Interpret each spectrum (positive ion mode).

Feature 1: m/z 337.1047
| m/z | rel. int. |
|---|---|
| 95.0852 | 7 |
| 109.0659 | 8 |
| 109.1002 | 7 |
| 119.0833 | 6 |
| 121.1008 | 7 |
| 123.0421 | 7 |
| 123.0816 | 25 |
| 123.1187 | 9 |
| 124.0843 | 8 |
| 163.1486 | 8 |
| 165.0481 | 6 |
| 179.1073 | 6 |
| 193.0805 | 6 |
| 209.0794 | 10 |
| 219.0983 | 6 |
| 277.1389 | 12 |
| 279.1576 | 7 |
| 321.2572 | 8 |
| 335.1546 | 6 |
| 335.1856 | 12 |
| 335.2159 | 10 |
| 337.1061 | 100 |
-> The ion is C18H18NaO5+. A better scan would help confirm this. It comes off at 387 s.

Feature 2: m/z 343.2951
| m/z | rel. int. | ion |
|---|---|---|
| 91.0539 | 4 |  |
| 95.0851 | 10 | C7H11+ |
| 97.0652 | 6 | C6H9O+ |
| 99.0446 | 6 | C5H7O2+ |
| 105.0336 | 5 | C7H5O+ |
| 107.0853 | 5 | C8H11+ |
| 109.0653 | 5 | C7H9O+ |
| 121.1010 | 4 |  |
| 123.0420 | 5 |  |
| 123.0812 | 12 |  |
| 133.1009 | 4 |  |
| 137.0964 | 6 |  |
| 139.0777 | 4 |  |
| 161.0956 | 4 |  |
| 161.1314 | 6 | C12H17+ (loss of C7H22N2O3) |
| 163.0747 | 4 |  |
| 169.0861 | 5 | C9H13O3+ (loss of C10H26N2) |
| 183.1725 | 8 | C12H23O+ (loss of C7H16N2O2) |
| 197.0803 | 5 |  |
| 240.2318 | 100 | C15H30NO+ (loss of C4H9NO2) |
| 241.2372 | 20 |  |
| 242.2362 | 4 |  |
-> Best ion formula, uncertain: C19H39N2O3+. Class: Carboxylic acids and derivatives. Confidence 0.84. It comes off at 342 s.

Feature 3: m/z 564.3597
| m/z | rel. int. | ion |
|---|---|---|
| 89.0602 | 79 | C4H9O2+ |
| 103.0384 | 21 | C4H7O3+ |
| 123.0793 | 32 |  |
| 133.0873 | 100 | C6H13O3+ |
| 159.0863 | 21 |  |
| 177.1115 | 54 | C8H17O4+ |
| 181.0839 | 47 |  |
| 209.0781 | 25 |  |
| 250.1148 | 23 |  |
| 251.1237 | 17 |  |
| 253.1096 | 18 |  |
| 267.1212 | 27 |  |
| 267.1553 | 43 |  |
| 269.1322 | 15 | C21H17+ |
| 295.1181 | 27 | C15H19O6+ |
| 305.1391 | 18 | C17H21O5+ |
| 309.1654 | 15 |  |
| 323.1475 | 41 |  |
| 325.1648 | 19 |  |
| 351.1822 | 16 |  |
-> Likely dodecaethylene glycol, OCCOCCOCCOCCOCCOCCOCCOCCOCCOCCOCCOCCO (C24H50O13, [M+NH4]+). A better scan would help confirm this. Confidence 0.76. It comes off at 230 s.
Candidates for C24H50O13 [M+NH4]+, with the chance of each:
dodecaethylene glycol, OCCOCCOCCOCCOCCOCCOCCOCCOCCOCCOCCOCCO 76%
not listed 24%

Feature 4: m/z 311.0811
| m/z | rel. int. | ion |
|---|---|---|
| 92.0497 | 19 | C6H6N+ |
| 93.0549 | 2 |  |
| 108.0445 | 42 | C6H6NO+ |
| 109.0473 | 3 |  |
| 125.0582 | 1 |  |
| 126.0663 | 1 |  |
| 127.0507 | 4 |  |
| 141.0535 | 5 |  |
| 154.0612 | 10 | C6H8N3O2+ (loss of C6H7NO2S) |
| 155.0686 | 5 |  |
| 156.0114 | 34 | C6H6NO2S+ (loss of C6H9N3O2) |
| 156.0768 | 100 | C6H10N3O2+ (loss of C6H5NO2S) |
| 157.0140 | 2 |  |
| 157.0478 | 2 |  |
| 157.0789 | 7 |  |
| 158.0072 | 1 |  |
| 173.0585 | 8 |  |
| 218.0230 | 8 | C6H8N3O4S+ (loss of C6H7N) |
| 230.0796 | 4 |  |
| 245.1030 | 10 | C12H13N4O2+ (loss of H2O2S) |
| 246.1055 | 1 |  |
| 311.0804 | 14 | precursor |
-> Likely Sulfadimethoxine, COc1cc(NS(=O)(=O)c2ccc(N)cc2)nc(OC)n1 (C12H14N4O4S, [M+H]+). Class: Benzene and substituted derivatives. Confidence 0.79. It comes off at 261 s.
Candidates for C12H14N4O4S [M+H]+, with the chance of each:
Sulfadimethoxine, COc1cc(NS(=O)(=O)c2ccc(N)cc2)nc(OC)n1 79%
sulphamoprine, COc1cc(OC)nc(NS(=O)(=O)c2ccc(N)cc2)n1 9%
Sulfadoxine, COc1ncnc(NS(=O)(=O)c2ccc(N)cc2)c1OC 5%
not listed 7%

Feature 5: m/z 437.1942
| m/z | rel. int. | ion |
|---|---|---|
| 97.0650 | 8 | C6H9O+ |
| 109.0993 | 10 |  |
| 123.0411 | 15 |  |
| 123.0807 | 12 |  |
| 137.0953 | 11 |  |
| 139.0737 | 9 |  |
| 161.0963 | 9 | C11H13O+ |
| 163.0805 | 8 |  |
| 181.0859 | 11 |  |
| 185.0863 | 8 |  |
| 191.0689 | 13 |  |
| 193.0836 | 12 |  |
| 195.1051 | 8 |  |
| 207.0982 | 12 | C10H16NaO3+ |
| 207.1339 | 8 | C11H20NaO2+ |
| 209.0767 | 12 |  |
| 237.1090 | 13 |  |
| 279.1213 | 11 |  |
| 365.1608 | 8 |  |
| 435.1915 | 15 |  |
| 435.2336 | 12 |  |
| 437.1935 | 100 |  |
-> Best ion formula, uncertain: C24H30NaO6+. A better scan would help confirm this. Confidence 0.83. It comes off at 376 s.

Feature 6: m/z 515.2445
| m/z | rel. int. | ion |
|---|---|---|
| 97.0642 | 75 | C6H9O+ |
| 123.0418 | 100 |  |
| 123.0800 | 50 |  |
| 127.0741 | 33 |  |
| 137.0562 | 33 |  |
| 139.0747 | 32 | C8H11O2+ |
| 165.0907 | 31 | C10H13O2+ |
| 179.1065 | 32 | C11H15O2+ |
| 181.0841 | 59 |  |
| 193.0827 | 43 |  |
| 195.0971 | 40 |  |
| 197.0779 | 67 |  |
| 209.0793 | 55 |  |
| 237.1084 | 62 |  |
| 253.1402 | 48 |  |
| 255.1189 | 77 |  |
| 265.1063 | 29 |  |
| 267.1238 | 50 |  |
| 271.1179 | 32 |  |
| 295.1498 | 29 |  |
| 325.1642 | 52 |  |
| 353.1913 | 30 |  |
-> Best ion formula, uncertain: C21H35N6O9+. This spectrum alone may not be enough to confirm it. Confidence 0.60. It comes off at 441 s.

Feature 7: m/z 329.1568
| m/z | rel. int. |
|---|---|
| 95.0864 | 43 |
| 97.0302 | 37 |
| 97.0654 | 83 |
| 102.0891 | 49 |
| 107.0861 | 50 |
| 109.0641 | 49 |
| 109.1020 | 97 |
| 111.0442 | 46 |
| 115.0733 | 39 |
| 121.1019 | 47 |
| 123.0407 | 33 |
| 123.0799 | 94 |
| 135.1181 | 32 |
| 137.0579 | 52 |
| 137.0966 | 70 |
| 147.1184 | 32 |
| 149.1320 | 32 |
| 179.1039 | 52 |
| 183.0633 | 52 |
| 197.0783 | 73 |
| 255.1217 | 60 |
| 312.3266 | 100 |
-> By mass alone: 135.1181 C10H15+, 109.1020 C8H13+, 107.0861 C8H11+, 95.0864 C7H11+. No confident formula. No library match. It comes off at 427 s.

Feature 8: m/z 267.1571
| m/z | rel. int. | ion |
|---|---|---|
| 91.0533 | 4 | C7H7+ (loss of C8H16O4) |
| 97.0655 | 3 | C6H9O+ (loss of C9H14O3) |
| 105.0705 | 3 | C8H9+ (loss of C7H14O4) |
| 107.0860 | 4 | C8H11+ (loss of C7H12O4) |
| 109.0659 | 5 | C7H9O+ (loss of C8H14O3) |
| 111.0430 | 3 | C6H7O2+ (loss of C9H16O2) |
| 123.0808 | 18 |  |
| 131.0860 | 3 | C10H11+ (loss of C5H12O4) |
| 132.0008 | 3 |  |
| 135.0794 | 3 | C9H11O+ (loss of C6H12O3) |
| 144.0588 | 3 |  |
| 145.1005 | 3 | C11H13+ (loss of C4H10O4) |
| 161.0936 | 3 |  |
| 172.9903 | 4 |  |
| 173.0977 | 3 | C12H13O+ (loss of C3H10O3) |
| 175.1083 | 4 |  |
| 179.1033 | 4 |  |
| 209.0821 | 10 |  |
| 249.1078 | 4 |  |
| 249.1462 | 13 | C15H21O3+ (loss of H2O) |
| 265.1468 | 3 |  |
| 267.1569 | 100 | precursor |
-> Best ion formula, uncertain: C15H23O4+. Confidence 0.69. It comes off at 229 s.

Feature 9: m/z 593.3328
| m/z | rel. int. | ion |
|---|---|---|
| 123.0406 | 3 |  |
| 123.0805 | 2 |  |
| 180.1019 | 2 |  |
| 181.0852 | 3 |  |
| 183.0998 | 2 |  |
| 209.0780 | 2 |  |
| 223.0981 | 2 |  |
| 237.1149 | 2 |  |
| 271.1416 | 3 |  |
| 285.1583 | 3 |  |
| 323.1484 | 2 |  |
| 325.1588 | 2 |  |
| 343.1651 | 54 | C19H23N2O4+ |
| 344.1734 | 100 |  |
| 345.1763 | 27 |  |
| 346.1749 | 3 |  |
| 365.1447 | 2 |  |
| 468.2497 | 25 |  |
| 469.2557 | 19 | C28H37O6+ (loss of C5H8N4) |
| 470.2598 | 6 |  |
| 591.3100 | 4 |  |
| 593.3333 | 43 | precursor |
-> C33H45N4O6+; most likely C33H44N4O6 as [M+H]+. No structure assigned. Confidence 0.86. It comes off at 278 s.
Candidates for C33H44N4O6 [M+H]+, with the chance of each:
CCC1=C(C)C(=O)NC1CC1=NC(=Cc2[nH]c(CC3NC(=O)C(CC)C3C)c(C)c2CCC(=O)O)C(CCC(=O)O)=C1C (in silico) 12%
CCC=C(C)C(Cc1[nH]c(C=C2N=C(CC3NC(=O)C(C)=C3CC)C(C)=C2CCC(=O)O)c(CCC(=O)O)c1C)NC=O 4%
not listed 84%

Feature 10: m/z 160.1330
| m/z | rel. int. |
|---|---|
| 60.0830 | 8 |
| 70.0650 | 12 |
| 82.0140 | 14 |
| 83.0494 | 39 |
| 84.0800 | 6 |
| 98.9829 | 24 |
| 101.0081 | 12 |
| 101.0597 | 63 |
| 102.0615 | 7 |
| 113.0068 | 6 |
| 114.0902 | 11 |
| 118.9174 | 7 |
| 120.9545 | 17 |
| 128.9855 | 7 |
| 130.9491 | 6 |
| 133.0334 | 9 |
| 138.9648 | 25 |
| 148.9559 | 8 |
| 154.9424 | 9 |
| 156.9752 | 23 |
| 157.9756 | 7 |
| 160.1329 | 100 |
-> The ion is C8H18NO2+. It comes off at 14 s.

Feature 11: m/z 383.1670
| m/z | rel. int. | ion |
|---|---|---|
| 95.0855 | 37 | C7H11+ |
| 97.0640 | 51 | C6H9O+ |
| 99.0442 | 32 | C5H7O2+ |
| 109.0669 | 33 |  |
| 121.0651 | 34 |  |
| 121.1021 | 31 |  |
| 123.0413 | 89 |  |
| 123.0798 | 100 |  |
| 125.0974 | 30 | C8H13O+ |
| 135.0803 | 44 | C9H11O+ |
| 137.0575 | 29 |  |
| 137.0932 | 31 |  |
| 139.0739 | 38 | C8H11O2+ |
| 149.0962 | 41 | C10H13O+ |
| 163.1107 | 32 | C11H15O+ |
| 179.1058 | 45 | C11H15O2+ |
| 181.0831 | 53 |  |
| 195.0998 | 36 |  |
| 197.0755 | 36 |  |
| 209.0765 | 33 |  |
| 237.1105 | 39 |  |
| 381.1894 | 34 |  |
-> Best ion formula, uncertain: C19H27O8+. A better scan would help confirm this. Confidence 0.75. It comes off at 446 s.

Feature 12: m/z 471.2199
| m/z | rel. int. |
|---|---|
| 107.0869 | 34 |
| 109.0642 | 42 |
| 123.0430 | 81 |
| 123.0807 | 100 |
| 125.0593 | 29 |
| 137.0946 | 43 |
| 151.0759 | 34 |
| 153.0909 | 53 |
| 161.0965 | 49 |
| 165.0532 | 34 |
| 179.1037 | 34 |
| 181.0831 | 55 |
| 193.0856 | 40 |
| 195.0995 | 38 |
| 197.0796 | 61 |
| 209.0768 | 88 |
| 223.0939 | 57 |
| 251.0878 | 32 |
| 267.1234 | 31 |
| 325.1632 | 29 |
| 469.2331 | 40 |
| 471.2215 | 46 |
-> Mass differences fit C6H10O4 to 325.1632. By mass alone: 107.0869 C8H11+. Tentative formulas, best first: C21H36NaO10+ 0.13. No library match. It comes off at 447 s.

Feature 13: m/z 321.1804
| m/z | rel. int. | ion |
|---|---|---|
| 83.0854 | 13 | C6H11+ |
| 108.0811 | 66 | C7H10N+ |
| 109.0850 | 9 |  |
| 122.0965 | 7 | C8H12N+ (loss of C9H13NO4) |
| 123.0802 | 6 |  |
| 126.0912 | 30 | C7H12NO+ (loss of C10H13NO3) |
| 134.0966 | 7 | C9H12N+ (loss of C8H13NO4) |
| 136.0754 | 74 | C8H10NO+ (loss of C9H15NO3) |
| 137.0784 | 12 |  |
| 150.0910 | 100 | C9H12NO+ (loss of C8H13NO3) |
| 151.0941 | 11 |  |
| 168.1019 | 64 | C9H14NO2+ (loss of C8H11NO2) |
| 169.1035 | 5 |  |
| 178.0859 | 46 | C10H12NO2+ (loss of C7H13NO2) |
| 196.0965 | 25 | C10H14NO3+ (loss of C7H11NO) |
| 205.0843 | 5 | C12H13O3+ (loss of C5H12N2O) |
| 209.0797 | 6 |  |
| 233.1621 | 7 |  |
| 261.1650 | 6 |  |
| 265.1024 | 4 |  |
| 275.1750 | 6 | C16H23N2O2+ (loss of CH2O2) |
| 303.1702 | 4 | C17H23N2O3+ (loss of H2O) |
-> C17H25N2O4+; most likely C17H24N2O4 as [M+H]+. No structure assigned. Confidence 0.90. It comes off at 266 s.

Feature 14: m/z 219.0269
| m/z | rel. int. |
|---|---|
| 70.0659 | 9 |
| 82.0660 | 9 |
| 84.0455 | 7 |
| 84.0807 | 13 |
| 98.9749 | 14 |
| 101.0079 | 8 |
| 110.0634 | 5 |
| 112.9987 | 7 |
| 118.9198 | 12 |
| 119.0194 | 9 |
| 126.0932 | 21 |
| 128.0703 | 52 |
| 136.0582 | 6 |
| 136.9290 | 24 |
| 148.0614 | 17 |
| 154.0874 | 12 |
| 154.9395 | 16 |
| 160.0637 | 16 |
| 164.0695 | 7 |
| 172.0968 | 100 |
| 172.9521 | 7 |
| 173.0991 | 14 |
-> By mass alone: 84.0455 C4H6NO+, 70.0659 C4H8N+. No confident formula. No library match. It comes off at 15 s.

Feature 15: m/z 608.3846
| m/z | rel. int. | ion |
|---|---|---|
| 87.0436 | 13 | C4H7O2+ |
| 89.0608 | 54 | C4H9O2+ |
| 98.9763 | 10 |  |
| 133.0851 | 100 | C6H13O3+ |
| 177.1116 | 41 | C8H17O4+ |
| 181.0833 | 10 |  |
| 197.0759 | 14 |  |
| 237.1088 | 13 |  |
| 249.1052 | 11 |  |
| 267.1541 | 14 |  |
| 291.1180 | 13 |  |
| 295.1102 | 11 |  |
| 295.1498 | 11 |  |
| 307.1540 | 19 | C17H23O5+ |
| 321.0680 | 14 |  |
| 321.1301 | 10 |  |
| 329.1571 | 13 |  |
| 341.1541 | 16 |  |
| 351.1814 | 10 |  |
| 365.1366 | 16 |  |
| 369.1481 | 15 |  |
| 591.3554 | 29 | C26H55O14+ (loss of NH3) |
-> Likely HO-PEG13-OH, OCCOCCOCCOCCOCCOCCOCCOCCOCCOCCOCCOCCOCCO (C26H54O14, [M+NH4]+). Class: Organooxygen compounds. Confidence 0.87. It comes off at 234 s.
Candidates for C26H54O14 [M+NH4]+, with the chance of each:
HO-PEG13-OH, OCCOCCOCCOCCOCCOCCOCCOCCOCCOCCOCCOCCOCCO 87%
not listed 13%

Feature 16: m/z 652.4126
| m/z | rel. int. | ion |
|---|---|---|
| 89.0604 | 62 | C4H9O2+ |
| 123.0419 | 25 |  |
| 131.0707 | 20 | C6H11O3+ |
| 133.0865 | 100 | C6H13O3+ |
| 177.1125 | 42 | C8H17O4+ |
| 179.0682 | 19 |  |
| 193.0850 | 28 |  |
| 209.0766 | 20 |  |
| 211.0940 | 21 |  |
| 267.1235 | 21 |  |
| 277.1223 | 20 | C19H17O2+ |
| 295.1501 | 21 |  |
| 309.1629 | 24 | C24H21+ |
| 329.1497 | 37 |  |
| 333.1727 | 25 |  |
| 337.1208 | 29 |  |
| 337.1613 | 20 |  |
| 341.1572 | 37 |  |
| 365.1559 | 19 |  |
| 445.1394 | 90 |  |
| 446.1404 | 19 |  |
| 635.3922 | 36 |  |
-> Best ion formula, uncertain: C28H62NO15+. Confidence 0.74. It comes off at 239 s.

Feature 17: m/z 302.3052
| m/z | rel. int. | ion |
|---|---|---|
| 70.0664 | 3 | C4H8N+ |
| 85.0998 | 2 | C6H13+ |
| 88.0753 | 7 | C4H10NO+ |
| 97.0645 | 9 | C6H9O+ |
| 106.0866 | 9 | C4H12NO2+ (loss of C14H28) |
| 109.0666 | 3 |  |
| 109.1027 | 3 | C8H13+ (loss of C10H27NO2) |
| 113.0578 | 3 |  |
| 121.1008 | 3 |  |
| 123.0804 | 4 |  |
| 133.1012 | 4 |  |
| 137.0941 | 3 |  |
| 139.0752 | 2 |  |
| 147.1149 | 3 |  |
| 157.0213 | 4 |  |
| 173.0986 | 3 |  |
| 175.0282 | 2 |  |
| 189.0459 | 2 |  |
| 258.2774 | 4 | C16H36NO+ (loss of C2H4O) |
| 284.2959 | 14 | C18H38NO+ (loss of H2O) |
| 285.2976 | 6 |  |
| 302.3052 | 100 | precursor |
-> C18H40NO2+; most likely C18H39NO2 as [M+H]+. No structure assigned. Confidence 0.82. It comes off at 388 s.
Candidates, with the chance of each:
2,2'-(Tetradecylimino)diethanol, CCCCCCCCCCCCCCN(CCO)CCO as [M+H]+ 6%
stearic acid, CCCCCCCCCCCCCCCCCC(=O)O as [M+NH4]+ 5%
not listed 89%

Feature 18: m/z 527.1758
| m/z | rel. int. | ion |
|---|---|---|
| 81.0336 | 1 |  |
| 125.0585 | 1 |  |
| 140.0458 | 3 |  |
| 153.0545 | 14 | C8H9O3+ |
| 154.0607 | 4 |  |
| 155.0699 | 5 | C8H11O3+ |
| 157.0162 | 1 |  |
| 169.0514 | 3 |  |
| 170.0539 | 2 |  |
| 181.0499 | 100 | C9H9O4+ |
| 182.0529 | 13 |  |
| 183.0519 | 1 |  |
| 184.0726 | 3 |  |
| 185.0807 | 20 | C9H13O4+ |
| 186.0832 | 3 |  |
| 199.0602 | 3 |  |
| 200.0634 | 2 |  |
| 209.0816 | 1 |  |
| 267.1222 | 1 |  |
| 325.0919 | 7 | C15H17O8+ |
| 326.0955 | 1 |  |
| 343.1023 | 2 |  |
-> Tentatively COc1cc(C(=O)OCC2OC(Oc3cc(OC)c(OC)c(OC)c3)C(O)C(O)C2O)cc(OC)c1O or a related isomer (C24H30O13, [M+H]+). Confidence 0.53. It comes off at 253 s.
Candidates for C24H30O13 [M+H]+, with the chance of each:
COc1cc(C(=O)OCC2OC(Oc3cc(OC)c(OC)c(OC)c3)C(O)C(O)C2O)cc(OC)c1O 12%
COc1cc(OC)c(OC2OC(COC(=O)c3cc(OC)c(O)c(OC)c3)C(O)C(O)C2O)c(OC)c1 (in silico) 4%
not listed 84%

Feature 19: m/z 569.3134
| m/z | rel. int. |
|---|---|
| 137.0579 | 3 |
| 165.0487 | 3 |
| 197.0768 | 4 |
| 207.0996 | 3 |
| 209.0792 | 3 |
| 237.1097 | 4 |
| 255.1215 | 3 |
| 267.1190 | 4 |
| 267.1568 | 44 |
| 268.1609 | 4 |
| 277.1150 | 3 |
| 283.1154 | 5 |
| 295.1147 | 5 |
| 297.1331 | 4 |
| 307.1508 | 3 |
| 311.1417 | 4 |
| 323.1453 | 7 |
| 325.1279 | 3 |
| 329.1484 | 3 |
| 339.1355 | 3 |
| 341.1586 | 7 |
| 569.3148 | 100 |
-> Likely dodecaethylene glycol, OCCOCCOCCOCCOCCOCCOCCOCCOCCOCCOCCOCCO (C24H50O13, [M+Na]+). This ion alone may not settle the call. Confidence 0.75. It comes off at 231 s.

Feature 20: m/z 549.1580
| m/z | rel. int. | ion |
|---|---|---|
| 97.0653 | 5 | C6H9O+ |
| 109.0638 | 5 |  |
| 123.0422 | 8 |  |
| 149.0964 | 4 | C10H13O+ |
| 181.0498 | 5 | C9H9O4+ |
| 181.0803 | 6 |  |
| 191.0675 | 5 | C9H12NaO3+ |
| 209.0830 | 5 |  |
| 233.0751 | 13 |  |
| 237.1086 | 6 |  |
| 249.1485 | 4 |  |
| 255.1304 | 4 |  |
| 267.1211 | 6 |  |
| 279.1195 | 6 |  |
| 283.1080 | 5 |  |
| 295.1534 | 7 |  |
| 309.1625 | 4 |  |
| 323.1455 | 5 |  |
| 337.1005 | 10 | C9H21O13+ |
| 337.1592 | 12 |  |
| 351.1799 | 5 |  |
| 549.1577 | 100 | precursor |
-> The ion is C24H30NaO13+. Class: Tannins. This ion alone may not settle the call. Confidence 0.98. It comes off at 254 s.

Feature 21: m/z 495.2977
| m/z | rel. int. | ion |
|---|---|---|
| 98.0958 | 5 | C6H12N+ |
| 100.0762 | 9 | C5H10NO+ |
| 112.1127 | 7 | C7H14N+ |
| 129.1381 | 11 | C7H17N2+ |
| 139.0034 | 6 |  |
| 155.1172 | 16 | C8H15N2O+ |
| 225.0879 | 9 | C10H13N2O4+ |
| 251.1249 | 8 |  |
| 253.1418 | 7 | C14H21O4+ |
| 267.1237 | 10 |  |
| 271.0926 | 6 |  |
| 279.1239 | 6 | C16H15N4O+ |
| 293.1361 | 5 |  |
| 295.1120 | 10 |  |
| 307.1523 | 6 |  |
| 408.2408 | 5 |  |
| 421.2116 | 23 | C25H29N2O4+ (loss of C3H10N2) |
| 452.2511 | 5 | C26H34N3O4+ (loss of C2H5N) |
| 466.2668 | 25 | C27H36N3O4+ (loss of CH3N) |
| 467.2784 | 7 |  |
| 478.2675 | 25 | C28H36N3O4+ (loss of NH3) |
| 495.2950 | 100 | precursor |
-> C28H39N4O4+; most likely C28H38N4O4 as [M+H]+. No structure assigned. A better scan would help confirm this. Confidence 0.87. It comes off at 198 s.

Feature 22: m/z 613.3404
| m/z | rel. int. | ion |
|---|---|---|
| 123.0425 | 7 |  |
| 139.0768 | 4 | C8H11O2+ |
| 183.0621 | 5 |  |
| 197.0774 | 4 |  |
| 209.0785 | 14 |  |
| 228.0513 | 4 |  |
| 245.0712 | 4 |  |
| 251.1259 | 4 |  |
| 267.1202 | 6 |  |
| 267.1567 | 4 |  |
| 269.1328 | 4 |  |
| 283.0894 | 4 |  |
| 309.1296 | 5 |  |
| 327.1426 | 5 |  |
| 339.1456 | 7 |  |
| 341.1603 | 10 |  |
| 351.1423 | 4 |  |
| 355.1422 | 4 |  |
| 357.1466 | 7 |  |
| 369.1450 | 4 |  |
| 387.1041 | 5 |  |
| 613.3405 | 100 | precursor |
-> Likely HO-PEG13-OH, OCCOCCOCCOCCOCCOCCOCCOCCOCCOCCOCCOCCOCCO (C26H54O14, [M+Na]+). This ion alone may not settle the call. Confidence 0.79. It comes off at 236 s.

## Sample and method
Organism: Homo sapiens
Acquired on: maXis
Study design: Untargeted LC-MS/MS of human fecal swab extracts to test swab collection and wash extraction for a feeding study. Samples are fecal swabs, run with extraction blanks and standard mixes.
This injection: extract: 90% ethanol, resuspended in 50% methanol; method: C18 RP-UHPLC, positive ESI, Bruker maXis Impact HD; material: feces (swab extract)
Data set: feeding study
